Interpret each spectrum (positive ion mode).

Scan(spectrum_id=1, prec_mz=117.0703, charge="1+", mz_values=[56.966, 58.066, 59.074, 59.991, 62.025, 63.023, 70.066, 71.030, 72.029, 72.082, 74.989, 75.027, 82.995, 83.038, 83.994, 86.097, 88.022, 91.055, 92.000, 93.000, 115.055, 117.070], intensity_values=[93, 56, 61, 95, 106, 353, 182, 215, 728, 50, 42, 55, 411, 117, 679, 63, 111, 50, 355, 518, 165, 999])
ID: Mass differences fit C2H6O to 71.030. Small ions: 115.055 C9H7+, 91.055 C7H7+, 63.023 C5H3+. No confident formula. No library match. Observed at 11.9 min.

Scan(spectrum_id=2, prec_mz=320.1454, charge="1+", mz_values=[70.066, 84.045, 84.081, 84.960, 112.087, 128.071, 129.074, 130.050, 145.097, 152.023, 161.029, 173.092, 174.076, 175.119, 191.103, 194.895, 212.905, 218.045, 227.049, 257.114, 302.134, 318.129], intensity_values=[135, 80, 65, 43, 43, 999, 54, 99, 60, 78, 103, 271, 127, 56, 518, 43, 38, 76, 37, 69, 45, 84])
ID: [M+H]+ of C12H21N3O7; a weak lead is gamma-glutamyl-meso-diaminopimelic acid, NC(CCCC(NC(=O)CCC(N)C(=O)O)C(=O)O)C(=O)O or something close to it. (p = 0.51). Observed at 11.9 min.
Fragment ions: 70.066: C4H8N+; 84.045: C4H6NO+; 84.081: C5H10N+; 112.087: C5H10N3+; 128.071: C6H10NO2+; 130.050: C5H8NO3+; 145.097: C6H13N2O2+; 173.092: C7H13N2O3+; 174.076: C7H12NO4+; 191.103: C7H15N2O4+; 257.114: C11H17N2O5+
Possible structures for C12H21N3O7 [M+H]+ (probability): gamma-glutamyl-meso-diaminopimelic acid, NC(CCCC(NC(=O)CCC(N)C(=O)O)C(=O)O)C(=O)O (0.26); something else (0.74)

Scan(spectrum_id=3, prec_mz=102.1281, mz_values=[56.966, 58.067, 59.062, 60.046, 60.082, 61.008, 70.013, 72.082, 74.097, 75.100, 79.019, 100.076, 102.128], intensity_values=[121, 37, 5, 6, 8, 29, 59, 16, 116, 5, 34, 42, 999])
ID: Tentative composition C6H16N+. This scan alone may not settle the call. Observed at 11.8 min.

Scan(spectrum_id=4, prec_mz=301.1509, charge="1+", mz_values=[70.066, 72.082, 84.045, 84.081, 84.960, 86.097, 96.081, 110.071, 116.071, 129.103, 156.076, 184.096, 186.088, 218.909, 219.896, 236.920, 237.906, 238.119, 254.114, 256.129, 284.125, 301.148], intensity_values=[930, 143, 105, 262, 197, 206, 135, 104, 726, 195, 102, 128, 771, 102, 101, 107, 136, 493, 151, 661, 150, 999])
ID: Mass differences fit NH3 to 284.125, CH3NO to 256.129. Small ions: 129.103 C6H13N2O+, 116.071 C5H10NO2+, 96.081 C6H10N+, 86.097 C5H12N+, 84.081 C5H10N+, 84.045 C4H6NO+. Often a marker: 86.097 (leucine or isoleucine immonium), 84.081 (lysine or pipecolate immonium); isomers are possible. No confident formula. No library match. Observed at 11.9 min.

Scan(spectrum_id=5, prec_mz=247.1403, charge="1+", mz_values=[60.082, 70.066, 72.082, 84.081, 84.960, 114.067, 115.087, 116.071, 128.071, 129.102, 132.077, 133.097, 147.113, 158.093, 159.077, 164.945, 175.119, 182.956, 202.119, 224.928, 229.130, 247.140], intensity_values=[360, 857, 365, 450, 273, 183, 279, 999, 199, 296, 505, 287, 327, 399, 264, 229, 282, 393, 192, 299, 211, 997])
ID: C9H19N4O4+; most likely C9H18N4O4 as [M+H]+. No structure assigned. (p = 0.76). Observed at 12.0 min.
Fragment ions: 60.082: C3H10N+; 70.066: C4H8N+; 72.082: C4H10N+; 84.081: C5H10N+; 114.067: C4H8N3O+; 115.087: C5H11N2O+; 116.071: C5H10NO2+; 128.071: C6H10NO2+; 129.102: C6H13N2O+; 132.077: C4H10N3O2+; 133.097: C5H13N2O2+; 147.113: C6H15N2O2+; 158.093: C6H12N3O2+; 159.077: C6H11N2O3+; 175.119: C6H15N4O2+; 202.119: C8H16N3O3+; 229.130: C9H17N4O3+; 247.140: C9H19N4O4+ precursor

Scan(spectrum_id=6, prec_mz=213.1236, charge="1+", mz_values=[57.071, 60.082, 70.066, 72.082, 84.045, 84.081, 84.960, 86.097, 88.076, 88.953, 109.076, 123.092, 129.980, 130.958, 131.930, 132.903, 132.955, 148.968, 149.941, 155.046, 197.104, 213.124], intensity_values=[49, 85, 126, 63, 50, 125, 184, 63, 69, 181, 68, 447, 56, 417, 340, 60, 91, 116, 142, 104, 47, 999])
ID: Tentative composition C10H17N2O3+. This spectrum alone may not be enough to confirm it. Observed at 11.9 min.

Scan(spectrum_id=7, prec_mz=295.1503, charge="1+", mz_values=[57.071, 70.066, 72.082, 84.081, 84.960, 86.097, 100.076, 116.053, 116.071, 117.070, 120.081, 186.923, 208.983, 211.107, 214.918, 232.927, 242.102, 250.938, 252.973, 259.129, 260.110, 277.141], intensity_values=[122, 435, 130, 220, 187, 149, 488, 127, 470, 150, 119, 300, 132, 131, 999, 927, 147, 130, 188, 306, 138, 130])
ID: The ion is C11H23N2O7+. This scan alone may not settle the call. Observed at 12.0 min.

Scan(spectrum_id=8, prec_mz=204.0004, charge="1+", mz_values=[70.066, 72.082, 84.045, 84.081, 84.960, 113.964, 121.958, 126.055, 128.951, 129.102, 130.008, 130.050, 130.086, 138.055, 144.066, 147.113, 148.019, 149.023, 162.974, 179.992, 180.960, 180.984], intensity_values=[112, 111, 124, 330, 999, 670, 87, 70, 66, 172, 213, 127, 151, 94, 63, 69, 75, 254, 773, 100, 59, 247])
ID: No confident formula. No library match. Observed at 12.0 min.

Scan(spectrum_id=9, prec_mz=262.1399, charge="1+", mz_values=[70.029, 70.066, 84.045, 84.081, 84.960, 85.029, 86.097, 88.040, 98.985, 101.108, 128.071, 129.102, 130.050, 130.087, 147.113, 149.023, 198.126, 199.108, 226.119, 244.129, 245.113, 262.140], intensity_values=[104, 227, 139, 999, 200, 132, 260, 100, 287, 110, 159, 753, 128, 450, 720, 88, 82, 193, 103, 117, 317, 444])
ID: [M+H]+ of C10H19N3O5; a weak lead is Alpha-Aspartyl-lysine, NCCCCC(NC(=O)C(N)CC(=O)O)C(=O)O or something close to it. (p = 0.52). Observed at 11.9 min.
Fragment ions: 70.029: C3H4NO+; 70.066: C4H8N+; 84.045: C4H6NO+; 84.081: C5H10N+; 85.029: C4H5O2+; 86.097: C5H12N+; 88.040: C3H6NO2+; 101.108: C5H13N2+; 128.071: C6H10NO2+; 129.102: C6H13N2O+; 130.050: C5H8NO3+; 130.087: C6H12NO2+; 147.113: C6H15N2O2+; 199.108: C9H15N2O3+; 226.119: C10H16N3O3+; 245.113: C10H17N2O5+; 262.140: C10H20N3O5+ precursor
Possible structures for C10H19N3O5 [M+H]+ (probability): Alpha-Aspartyl-lysine, NCCCCC(NC(=O)C(N)CC(=O)O)C(=O)O (0.12); something else (0.88)

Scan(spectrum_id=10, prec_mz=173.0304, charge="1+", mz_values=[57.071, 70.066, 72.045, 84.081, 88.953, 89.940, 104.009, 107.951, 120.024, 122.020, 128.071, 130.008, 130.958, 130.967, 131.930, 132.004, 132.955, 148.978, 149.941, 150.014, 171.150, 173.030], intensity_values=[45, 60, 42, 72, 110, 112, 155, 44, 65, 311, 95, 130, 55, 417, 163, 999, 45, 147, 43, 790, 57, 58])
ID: No confident formula. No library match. Observed at 11.9 min.

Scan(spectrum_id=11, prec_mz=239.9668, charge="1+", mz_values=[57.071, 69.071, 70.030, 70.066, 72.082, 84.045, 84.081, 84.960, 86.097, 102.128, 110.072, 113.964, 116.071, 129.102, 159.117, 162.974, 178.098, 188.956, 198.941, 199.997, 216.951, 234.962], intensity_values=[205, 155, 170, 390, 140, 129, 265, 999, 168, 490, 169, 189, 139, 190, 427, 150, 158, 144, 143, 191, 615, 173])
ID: No confident formula. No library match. Observed at 11.9 min.

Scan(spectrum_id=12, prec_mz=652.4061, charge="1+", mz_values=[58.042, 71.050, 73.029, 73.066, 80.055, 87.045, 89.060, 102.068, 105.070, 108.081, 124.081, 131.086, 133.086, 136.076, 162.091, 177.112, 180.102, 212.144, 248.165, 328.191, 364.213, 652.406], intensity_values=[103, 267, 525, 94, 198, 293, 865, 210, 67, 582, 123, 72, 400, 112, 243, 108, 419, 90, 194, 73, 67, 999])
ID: Tentative composition C35H58NO10+. This spectrum alone may not be enough to confirm it. (p = 0.56). Observed at 11.9 min.
Fragment ions: 71.050: C4H7O+; 73.029: C3H5O2+; 73.066: C4H9O+; 87.045: C4H7O2+; 105.070: C8H9+; 131.086: C10H11+; 162.091: C10H12NO+; 180.102: C10H14NO2+; 212.144: C15H18N+; 248.165: C15H22NO2+; 328.191: C20H26NO3+; 364.213: C20H30NO5+; 652.406: C35H58NO10+ precursor

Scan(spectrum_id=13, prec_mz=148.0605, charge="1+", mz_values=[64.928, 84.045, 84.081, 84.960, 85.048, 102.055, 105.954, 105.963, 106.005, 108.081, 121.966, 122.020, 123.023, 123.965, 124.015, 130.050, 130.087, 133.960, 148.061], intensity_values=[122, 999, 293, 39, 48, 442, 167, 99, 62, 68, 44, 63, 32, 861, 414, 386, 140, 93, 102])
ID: [M+H]+ of C5H9NO4; a weak lead is glutamic acid, NC(CCC(=O)O)C(=O)O or something close to it. Observed at 12.0 min.

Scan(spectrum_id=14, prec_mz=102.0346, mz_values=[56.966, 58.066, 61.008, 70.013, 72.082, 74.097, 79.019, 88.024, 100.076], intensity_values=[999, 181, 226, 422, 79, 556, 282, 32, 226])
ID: No confident formula. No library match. Observed at 11.8 min.

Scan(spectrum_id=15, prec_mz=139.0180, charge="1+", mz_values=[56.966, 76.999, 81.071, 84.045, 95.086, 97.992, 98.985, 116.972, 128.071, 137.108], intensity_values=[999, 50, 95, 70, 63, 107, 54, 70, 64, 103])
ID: No confident formula. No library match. Observed at 12.0 min.

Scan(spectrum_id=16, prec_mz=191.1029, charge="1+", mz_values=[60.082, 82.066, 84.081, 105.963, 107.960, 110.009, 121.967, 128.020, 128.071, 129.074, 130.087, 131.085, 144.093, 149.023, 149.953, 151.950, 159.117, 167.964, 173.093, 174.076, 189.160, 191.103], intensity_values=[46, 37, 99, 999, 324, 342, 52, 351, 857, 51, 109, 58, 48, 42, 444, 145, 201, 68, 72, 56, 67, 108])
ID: The ion is C7H15N2O4+. May be an in-source fragment. Much of the strong signal is not assigned to this ion. Observed at 11.8 min.

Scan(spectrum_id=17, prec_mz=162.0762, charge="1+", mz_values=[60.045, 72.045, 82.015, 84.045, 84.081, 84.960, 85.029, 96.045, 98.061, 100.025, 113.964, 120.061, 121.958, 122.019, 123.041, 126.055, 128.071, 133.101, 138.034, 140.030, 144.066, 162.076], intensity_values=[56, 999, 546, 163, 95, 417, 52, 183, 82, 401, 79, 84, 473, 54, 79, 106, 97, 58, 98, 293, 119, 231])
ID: C6H12NO4+; most likely C6H11NO4 as [M+H]+. No structure assigned. (p = 0.74). Observed at 11.9 min.
Fragment ions: 60.045: C2H6NO+; 72.045: C3H6NO+; 84.045: C4H6NO+; 84.081: C5H10N+; 85.029: C4H5O2+; 96.045: C5H6NO+; 98.061: C5H8NO+; 126.055: C6H8NO2+; 144.066: C6H10NO3+; 162.076: C6H12NO4+ precursor
Possible structures (probability): Glucosamine, NC1C(O)OC(CO)C(O)C1O as [M+H-H2O]+ (0.09); 6-oxa-8-azabicyclo[3.2.1]octane-2,3,4-triol, OC1C2COC(N2)C(O)C1O as [M+H]+ (0.07); 3-(hydroxymethyl)-2-oxa-7-azabicyclo[4.1.0]heptane-4,5-diol, OCC1OC2NC2C(O)C1O as [M+H]+ (0.04); something else (0.80)

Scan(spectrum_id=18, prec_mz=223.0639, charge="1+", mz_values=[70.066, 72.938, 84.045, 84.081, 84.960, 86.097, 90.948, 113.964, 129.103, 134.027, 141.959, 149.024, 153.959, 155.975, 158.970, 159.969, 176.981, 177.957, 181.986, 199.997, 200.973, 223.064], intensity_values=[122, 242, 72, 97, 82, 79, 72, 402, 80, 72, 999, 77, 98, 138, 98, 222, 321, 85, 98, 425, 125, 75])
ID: Small ions: 84.081 C5H10N+, 84.045 C4H6NO+. No confident formula. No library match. Observed at 11.8 min.

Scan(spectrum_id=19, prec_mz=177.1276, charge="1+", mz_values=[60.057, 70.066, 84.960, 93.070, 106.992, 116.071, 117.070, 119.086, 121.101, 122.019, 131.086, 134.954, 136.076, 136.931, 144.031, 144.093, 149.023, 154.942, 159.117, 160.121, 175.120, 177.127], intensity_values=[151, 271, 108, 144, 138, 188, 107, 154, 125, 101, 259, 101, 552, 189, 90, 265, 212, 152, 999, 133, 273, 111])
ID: Mass differences fit H2O to 159.117, C2H6O to 131.086. Small ions: 159.117 C12H15+, 131.086 C10H11+, 121.101 C9H13+, 119.086 C9H11+, 93.070 C7H9+. No confident formula. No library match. Observed at 11.9 min.

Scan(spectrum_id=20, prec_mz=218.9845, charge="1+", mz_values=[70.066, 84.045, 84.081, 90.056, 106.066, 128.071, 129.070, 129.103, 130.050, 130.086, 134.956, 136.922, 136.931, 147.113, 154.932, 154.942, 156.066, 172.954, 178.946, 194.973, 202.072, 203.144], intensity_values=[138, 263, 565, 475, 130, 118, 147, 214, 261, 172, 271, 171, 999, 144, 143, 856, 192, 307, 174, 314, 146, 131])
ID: No confident formula. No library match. Observed at 11.9 min.

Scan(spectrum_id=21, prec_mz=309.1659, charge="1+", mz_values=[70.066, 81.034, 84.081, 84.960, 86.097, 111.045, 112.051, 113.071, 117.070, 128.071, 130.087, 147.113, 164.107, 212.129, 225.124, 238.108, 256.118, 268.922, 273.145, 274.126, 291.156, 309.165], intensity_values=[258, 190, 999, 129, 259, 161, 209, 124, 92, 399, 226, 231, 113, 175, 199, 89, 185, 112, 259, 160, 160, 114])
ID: C12H25N2O7+; most likely C12H24N2O7 as [M+H]+. No structure assigned. (p = 0.71). Observed at 11.9 min.
Fragment ions: 70.066: C4H8N+; 81.034: C5H5O+; 84.081: C5H10N+; 86.097: C5H12N+; 111.045: C6H7O2+; 113.071: C5H9N2O+; 117.070: C9H9+; 128.071: C6H10NO2+; 130.087: C6H12NO2+; 147.113: C6H15N2O2+; 164.107: C10H14NO+; 212.129: C11H18NO3+; 225.124: C11H17N2O3+; 238.108: C12H16NO4+; 256.118: C12H18NO5+; 273.145: C12H21N2O5+; 291.156: C12H23N2O6+; 309.165: C12H25N2O7+ precursor
Possible structures for C12H24N2O7 [M+H]+ (probability): fructosyl-lysine, NC(CCCCNCC(=O)C(O)C(O)C(O)CO)C(=O)O (0.35); something else (0.65)

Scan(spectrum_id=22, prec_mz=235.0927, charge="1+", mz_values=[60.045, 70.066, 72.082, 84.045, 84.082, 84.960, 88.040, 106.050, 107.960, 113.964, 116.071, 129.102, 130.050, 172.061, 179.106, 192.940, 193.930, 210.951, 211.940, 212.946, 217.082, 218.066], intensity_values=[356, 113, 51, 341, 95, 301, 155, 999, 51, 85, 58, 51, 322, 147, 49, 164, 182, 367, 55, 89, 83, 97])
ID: Tentatively NC(CCC(=O)NC(CO)C(=O)O)C(=O)O (C8H14N2O6, [M+H]+). (p = 0.59). Observed at 11.9 min.
Fragment ions: 60.045: C2H6NO+; 70.066: C4H8N+; 72.082: C4H10N+; 84.045: C4H6NO+; 84.082: C5H10N+; 88.040: C3H6NO2+; 106.050: C3H8NO3+; 116.071: C5H10NO2+; 129.102: C6H13N2O+; 130.050: C5H8NO3+; 172.061: C7H10NO4+; 217.082: C8H13N2O5+; 218.066: C8H12NO6+
Possible structures for C8H14N2O6 [M+H]+ (probability): NC(CCC(=O)NC(CO)C(=O)O)C(=O)O (0.59); something else (0.41)

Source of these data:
Organism: Streptomyces nojiriensis
MS platform: Q Exactive HF
Preparation in this study: Culture extract analysed by LC-MS/MS on a Q Exactive HF; HPLC with UV detection at 310 and 420 nm; molecular networking on GNPS.
Study design: Culture extracts of Streptomyces nojiriensis JCM 3382 were profiled by LC-MS/MS and GNPS molecular networking to detect secondary metabolites such as nojirimycin, tambromycins, setomimycin and linearmycins. The three runs are replicate extracts of one strain with no comparison groups.
Genome: CP071139
Strain: JCM 3382
Genotype: wild type
Material: culture extract
Study: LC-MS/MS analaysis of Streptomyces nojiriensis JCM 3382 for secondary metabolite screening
